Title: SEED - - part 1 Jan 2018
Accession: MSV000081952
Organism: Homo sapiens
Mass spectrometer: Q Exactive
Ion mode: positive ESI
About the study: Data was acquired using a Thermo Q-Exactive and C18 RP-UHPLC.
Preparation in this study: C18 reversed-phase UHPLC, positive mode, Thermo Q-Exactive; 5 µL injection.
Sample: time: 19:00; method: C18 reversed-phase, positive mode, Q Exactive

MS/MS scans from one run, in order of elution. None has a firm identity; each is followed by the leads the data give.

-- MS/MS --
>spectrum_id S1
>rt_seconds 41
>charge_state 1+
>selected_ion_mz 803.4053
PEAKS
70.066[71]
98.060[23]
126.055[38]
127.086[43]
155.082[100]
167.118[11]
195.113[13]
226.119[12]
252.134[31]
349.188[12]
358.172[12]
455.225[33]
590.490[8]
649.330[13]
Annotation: Fragments with one fitting formula: 167.118 C9H15N2O+, 155.082 C7H11N2O2+, 127.086 C6H11N2O+, 126.055 C6H8NO2+, 98.060 C5H8NO+, 70.066 C4H8N+. Formula: undetermined. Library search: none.

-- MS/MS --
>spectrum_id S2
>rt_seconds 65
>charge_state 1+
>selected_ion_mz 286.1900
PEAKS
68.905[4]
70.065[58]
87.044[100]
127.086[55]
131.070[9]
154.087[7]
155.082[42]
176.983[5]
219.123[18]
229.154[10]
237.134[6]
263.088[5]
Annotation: Fragments with one fitting formula: 70.065 C4H8N+. Formula: undetermined. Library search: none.

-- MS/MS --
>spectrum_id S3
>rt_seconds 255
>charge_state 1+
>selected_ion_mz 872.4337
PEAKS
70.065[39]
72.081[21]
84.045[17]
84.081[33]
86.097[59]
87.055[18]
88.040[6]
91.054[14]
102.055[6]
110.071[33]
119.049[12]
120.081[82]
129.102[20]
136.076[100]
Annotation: Fragments with one fitting formula: 136.076 C8H10NO+, 129.102 C6H13N2O+, 120.081 C8H10N+, 110.071 C5H8N3+, 102.055 C4H8NO2+, 91.054 C7H7+, 88.040 C3H6NO2+, 87.055 C3H7N2O+, 86.097 C5H12N+, 84.081 C5H10N+, 84.045 C4H6NO+, 72.081 C4H10N+, 70.065 C4H8N+. Formula: undetermined. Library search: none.

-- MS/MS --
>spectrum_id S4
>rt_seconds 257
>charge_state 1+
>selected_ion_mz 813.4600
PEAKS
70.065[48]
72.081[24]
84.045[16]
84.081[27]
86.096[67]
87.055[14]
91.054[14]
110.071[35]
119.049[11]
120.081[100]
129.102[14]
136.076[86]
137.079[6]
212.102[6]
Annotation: Fragments with one fitting formula: 136.076 C8H10NO+, 129.102 C6H13N2O+, 120.081 C8H10N+, 110.071 C5H8N3+, 91.054 C7H7+, 87.055 C3H7N2O+, 86.096 C5H12N+, 84.081 C5H10N+, 84.045 C4H6NO+, 72.081 C4H10N+, 70.065 C4H8N+. Formula: undetermined. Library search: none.

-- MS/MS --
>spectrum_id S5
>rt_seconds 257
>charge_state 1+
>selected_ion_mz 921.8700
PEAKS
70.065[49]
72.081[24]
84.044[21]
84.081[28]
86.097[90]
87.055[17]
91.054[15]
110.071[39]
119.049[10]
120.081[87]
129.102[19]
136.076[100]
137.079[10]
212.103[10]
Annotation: Fragments with one fitting formula: 136.076 C8H10NO+, 129.102 C6H13N2O+, 120.081 C8H10N+, 110.071 C5H8N3+, 91.054 C7H7+, 87.055 C3H7N2O+, 86.097 C5H12N+, 84.081 C5H10N+, 84.044 C4H6NO+, 72.081 C4H10N+, 70.065 C4H8N+. Formula: undetermined. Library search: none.

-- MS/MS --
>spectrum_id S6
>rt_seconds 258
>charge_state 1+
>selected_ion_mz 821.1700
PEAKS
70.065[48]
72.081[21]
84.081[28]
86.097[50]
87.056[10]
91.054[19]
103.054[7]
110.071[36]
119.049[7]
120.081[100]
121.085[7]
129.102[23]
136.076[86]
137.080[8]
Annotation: Fragments with one fitting formula: 136.076 C8H10NO+, 129.102 C6H13N2O+, 120.081 C8H10N+, 110.071 C5H8N3+, 103.054 C8H7+, 91.054 C7H7+, 87.056 C3H7N2O+, 86.097 C5H12N+, 84.081 C5H10N+, 72.081 C4H10N+, 70.065 C4H8N+. Formula: undetermined. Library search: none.

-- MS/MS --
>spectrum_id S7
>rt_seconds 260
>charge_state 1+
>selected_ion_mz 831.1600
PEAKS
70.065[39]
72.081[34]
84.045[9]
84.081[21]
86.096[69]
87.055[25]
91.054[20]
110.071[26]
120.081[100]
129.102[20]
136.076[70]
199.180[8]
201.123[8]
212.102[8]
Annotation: Fragments with one fitting formula: 136.076 C8H10NO+, 129.102 C6H13N2O+, 120.081 C8H10N+, 110.071 C5H8N3+, 91.054 C7H7+, 87.055 C3H7N2O+, 86.096 C5H12N+, 84.081 C5H10N+, 84.045 C4H6NO+, 72.081 C4H10N+, 70.065 C4H8N+. Formula: undetermined. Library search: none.

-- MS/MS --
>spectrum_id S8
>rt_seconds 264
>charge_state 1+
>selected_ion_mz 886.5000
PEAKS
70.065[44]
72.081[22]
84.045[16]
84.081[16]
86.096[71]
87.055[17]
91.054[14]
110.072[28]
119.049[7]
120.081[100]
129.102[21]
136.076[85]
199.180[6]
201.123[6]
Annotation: Fragments with one fitting formula: 136.076 C8H10NO+, 129.102 C6H13N2O+, 120.081 C8H10N+, 110.072 C5H8N3+, 91.054 C7H7+, 87.055 C3H7N2O+, 86.096 C5H12N+, 84.081 C5H10N+, 84.045 C4H6NO+, 72.081 C4H10N+, 70.065 C4H8N+. Formula: undetermined. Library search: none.

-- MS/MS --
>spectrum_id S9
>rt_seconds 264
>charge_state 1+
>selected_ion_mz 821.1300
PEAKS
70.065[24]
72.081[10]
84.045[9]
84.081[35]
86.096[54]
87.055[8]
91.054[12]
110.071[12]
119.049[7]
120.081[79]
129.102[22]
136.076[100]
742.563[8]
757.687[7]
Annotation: Fragments with one fitting formula: 136.076 C8H10NO+, 129.102 C6H13N2O+, 120.081 C8H10N+, 110.071 C5H8N3+, 91.054 C7H7+, 87.055 C3H7N2O+, 86.096 C5H12N+, 84.081 C5H10N+, 84.045 C4H6NO+, 72.081 C4H10N+, 70.065 C4H8N+. Formula: undetermined. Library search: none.

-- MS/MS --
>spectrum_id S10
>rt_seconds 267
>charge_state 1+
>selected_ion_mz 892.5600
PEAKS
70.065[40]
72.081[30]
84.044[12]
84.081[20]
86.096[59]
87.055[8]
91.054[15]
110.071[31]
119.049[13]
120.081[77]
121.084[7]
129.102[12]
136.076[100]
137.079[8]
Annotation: Fragments with one fitting formula: 136.076 C8H10NO+, 129.102 C6H13N2O+, 120.081 C8H10N+, 110.071 C5H8N3+, 91.054 C7H7+, 87.055 C3H7N2O+, 86.096 C5H12N+, 84.081 C5H10N+, 84.044 C4H6NO+, 72.081 C4H10N+, 70.065 C4H8N+. Formula: undetermined. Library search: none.

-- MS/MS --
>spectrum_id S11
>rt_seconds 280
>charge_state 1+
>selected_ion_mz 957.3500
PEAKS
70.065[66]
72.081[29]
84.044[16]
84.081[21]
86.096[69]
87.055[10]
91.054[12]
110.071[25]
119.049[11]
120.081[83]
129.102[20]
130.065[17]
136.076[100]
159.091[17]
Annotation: Fragments with one fitting formula: 159.091 C10H11N2+, 136.076 C8H10NO+, 130.065 C9H8N+, 129.102 C6H13N2O+, 120.081 C8H10N+, 110.071 C5H8N3+, 91.054 C7H7+, 87.055 C3H7N2O+, 86.096 C5H12N+, 84.081 C5H10N+, 84.044 C4H6NO+, 72.081 C4H10N+, 70.065 C4H8N+. Formula: undetermined. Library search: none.

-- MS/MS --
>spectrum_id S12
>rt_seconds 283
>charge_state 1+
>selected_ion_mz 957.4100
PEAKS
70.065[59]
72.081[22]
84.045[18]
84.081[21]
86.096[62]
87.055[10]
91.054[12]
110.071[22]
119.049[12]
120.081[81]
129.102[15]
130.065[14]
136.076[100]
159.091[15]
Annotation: Fragments with one fitting formula: 159.091 C10H11N2+, 136.076 C8H10NO+, 130.065 C9H8N+, 120.081 C8H10N+, 110.071 C5H8N3+, 91.054 C7H7+, 87.055 C3H7N2O+, 86.096 C5H12N+, 84.081 C5H10N+, 84.045 C4H6NO+, 72.081 C4H10N+, 70.065 C4H8N+. Formula: undetermined. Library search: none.

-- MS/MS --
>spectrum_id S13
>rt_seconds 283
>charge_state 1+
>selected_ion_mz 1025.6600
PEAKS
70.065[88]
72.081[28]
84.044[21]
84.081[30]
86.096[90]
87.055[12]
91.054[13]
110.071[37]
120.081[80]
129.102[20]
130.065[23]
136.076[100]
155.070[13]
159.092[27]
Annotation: Fragments with one fitting formula: 159.092 C10H11N2+, 155.070 C8H11O3+, 136.076 C8H10NO+, 130.065 C9H8N+, 129.102 C6H13N2O+, 120.081 C8H10N+, 110.071 C5H8N3+, 91.054 C7H7+, 87.055 C3H7N2O+, 86.096 C5H12N+, 84.081 C5H10N+, 84.044 C4H6NO+, 72.081 C4H10N+, 70.065 C4H8N+. Formula: undetermined. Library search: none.

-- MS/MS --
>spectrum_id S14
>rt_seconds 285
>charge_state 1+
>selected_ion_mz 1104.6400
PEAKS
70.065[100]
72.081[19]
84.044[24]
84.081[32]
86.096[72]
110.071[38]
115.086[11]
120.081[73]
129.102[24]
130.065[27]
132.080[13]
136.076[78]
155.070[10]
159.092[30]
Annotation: Fragments with one fitting formula: 159.092 C10H11N2+, 155.070 C8H11O3+, 136.076 C8H10NO+, 132.080 C9H10N+, 130.065 C9H8N+, 129.102 C6H13N2O+, 120.081 C8H10N+, 115.086 C5H11N2O+, 110.071 C5H8N3+, 86.096 C5H12N+, 84.081 C5H10N+, 84.044 C4H6NO+, 72.081 C4H10N+, 70.065 C4H8N+. Formula: undetermined. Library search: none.

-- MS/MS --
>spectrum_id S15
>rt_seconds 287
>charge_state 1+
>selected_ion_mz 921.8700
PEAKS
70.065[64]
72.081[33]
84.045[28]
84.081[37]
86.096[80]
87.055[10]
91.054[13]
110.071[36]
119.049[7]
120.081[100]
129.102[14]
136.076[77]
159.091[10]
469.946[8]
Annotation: Fragments with one fitting formula: 159.091 C10H11N2+, 136.076 C8H10NO+, 129.102 C6H13N2O+, 120.081 C8H10N+, 110.071 C5H8N3+, 91.054 C7H7+, 87.055 C3H7N2O+, 86.096 C5H12N+, 84.081 C5H10N+, 84.045 C4H6NO+, 72.081 C4H10N+, 70.065 C4H8N+. Formula: undetermined. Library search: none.

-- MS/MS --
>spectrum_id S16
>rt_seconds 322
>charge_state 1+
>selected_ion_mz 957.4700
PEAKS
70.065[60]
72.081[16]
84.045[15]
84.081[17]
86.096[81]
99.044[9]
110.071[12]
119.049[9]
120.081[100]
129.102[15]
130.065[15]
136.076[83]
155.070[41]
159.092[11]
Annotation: Fragments with one fitting formula: 159.092 C10H11N2+, 136.076 C8H10NO+, 130.065 C9H8N+, 129.102 C6H13N2O+, 120.081 C8H10N+, 110.071 C5H8N3+, 99.044 C5H7O2+, 86.096 C5H12N+, 84.081 C5H10N+, 84.045 C4H6NO+, 72.081 C4H10N+, 70.065 C4H8N+. Formula: undetermined. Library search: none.

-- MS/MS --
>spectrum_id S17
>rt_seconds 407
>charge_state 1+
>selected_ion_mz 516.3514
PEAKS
71.086[35] [C5H11+]
85.101[13] [C6H13+]
87.044[50] [C4H7O2+]
89.060[26]
103.039[100] [C4H7O3+]
121.065[35] [C8H9O+]
131.071[38] [C6H11O3+]
133.086[26]
135.080[24] [C9H11O+]
165.091[31] [C10H13O2+]
179.107[12] [C11H15O2+]
241.143[23] [C13H21O4+]
291.231[22] [C19H31O2+]
373.185[21] [C18H29O8+ (loss of C9H21N)]
Annotation: [M+NH4]+ of C27H46O8; a weak lead is CCCCCCCCCc1ccc(OCCOCCOCCOCCOCCOCC(=O)O)cc1 or something close to it.
Structure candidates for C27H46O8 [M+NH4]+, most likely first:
CCCCCCCCCc1ccc(OCCOCCOCCOCCOCCOCC(=O)O)cc1 (42%)
CCC(C)CCC(CC)c1ccc(OCCOCCOCCOCCOCCOCC(=O)O)cc1 (8%)
none of these (50%)

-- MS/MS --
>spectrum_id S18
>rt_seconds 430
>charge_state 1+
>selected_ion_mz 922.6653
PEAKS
57.070[30] [C4H9+]
71.086[14] [C5H11+]
85.101[13] [C6H13+]
87.044[15] [C4H7O2+]
89.060[100] [C4H9O2+]
117.090[7] [C6H13O2+]
133.086[60] [C6H13O3+]
135.845[6]
177.112[7] [C8H17O4+]
187.966[6] [CH2NO10+]
377.735[8]
454.759[8]
673.779[7]
741.394[7]
Annotation: [M+NH4]+ of C45H92O17; a weak lead is CCCCCCCCCCCCCOCCOCCOCCOCCOCCOCCOCCOCCOCCOCCOCCOCCOCCOCCOCCOCCO or something close to it.
Structure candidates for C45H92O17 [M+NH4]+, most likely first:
CCCCCCCCCCCCCOCCOCCOCCOCCOCCOCCOCCOCCOCCOCCOCCOCCOCCOCCOCCOCCO (33%)
CC(C)CCCCCCCCCCOCCOCCOCCOCCOCCOCCOCCOCCOCCOCCOCCOCCOCCOCCOCCOCCO (9%)
none of these (58%)

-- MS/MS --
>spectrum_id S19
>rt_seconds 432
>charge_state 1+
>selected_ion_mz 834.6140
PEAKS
57.070[25] [C4H9+]
71.086[25] [C5H11+]
73.065[10] [C4H9O+]
85.101[14] [C6H13+]
87.044[17] [C4H7O2+]
89.060[100] [C4H9O2+]
117.091[9] [C6H13O2+]
131.070[5] [C6H11O3+]
133.086[51] [C6H13O3+]
177.112[15] [C8H17O4+]
271.263[2]
315.289[2]
447.346[6] [C28H47O4+]
Annotation: Ion C41H88NO15+, likely [M+NH4]+ of C41H84O15; structure open.
Structure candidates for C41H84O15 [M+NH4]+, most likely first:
CCCCCCCCCCCCCOCCOCCOCCOCCOCCOCCOCCOCCOCCOCCOCCOCCOCCOCCO (28%)
CC(C)CCCCCCCCCCOCCOCCOCCOCCOCCOCCOCCOCCOCCOCCOCCOCCOCCOCCO (6%)
none of these (66%)

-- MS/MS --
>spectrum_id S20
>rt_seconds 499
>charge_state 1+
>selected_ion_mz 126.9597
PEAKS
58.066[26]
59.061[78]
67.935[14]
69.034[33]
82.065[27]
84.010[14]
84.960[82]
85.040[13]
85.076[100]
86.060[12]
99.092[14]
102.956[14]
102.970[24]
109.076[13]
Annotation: Formula: undetermined. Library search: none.

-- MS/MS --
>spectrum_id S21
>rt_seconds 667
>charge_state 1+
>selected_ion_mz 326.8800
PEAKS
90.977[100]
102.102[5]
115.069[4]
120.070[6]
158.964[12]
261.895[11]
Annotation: Reads as inorganic or metal-containing ion.

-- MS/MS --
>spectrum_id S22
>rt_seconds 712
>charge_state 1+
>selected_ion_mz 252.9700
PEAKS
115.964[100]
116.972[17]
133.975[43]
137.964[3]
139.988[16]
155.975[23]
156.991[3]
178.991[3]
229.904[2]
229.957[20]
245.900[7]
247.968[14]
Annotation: Reads as inorganic or metal-containing ion.
